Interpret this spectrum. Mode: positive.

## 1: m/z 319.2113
strong (>30%): 107.0481 [C7H7O+] 149.0948 [C10H13O+]
medium (5-30%): 83.0855 [C6H11+] 93.0684 [C7H9+] 95.0850 [C7H11+] 97.0637 [C6H9O+] 105.0671 107.0841 [C8H11+] 107.1062 109.0561 119.0863 [C9H11+] 121.1083 131.0824 133.1009 147.0904 147.1181 [C11H15+] 148.1046 150.0981 151.1089 153.1221 157.1009 [C12H13+] 159.1137 161.1302 162.1350 175.1096 [C12H15O+] 189.1259 [C13H17O+] 189.1638 [C14H21+] 200.1020 215.1555 217.1261 227.1369 245.2290 255.2073 273.2250 301.2125
weak (<5%): 105.0907 [C5H13O2+]
Annotation: Ion formula probably C16H31O6+. The call may need more than this one scan. (p = 0.59). Elutes at 653 s.

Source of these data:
Organism: Eremophila rigida
Instrument: micrOTOF-Q II
Phylogenetic clade: h11
Setting: eremean
Material: leaf extract
Study: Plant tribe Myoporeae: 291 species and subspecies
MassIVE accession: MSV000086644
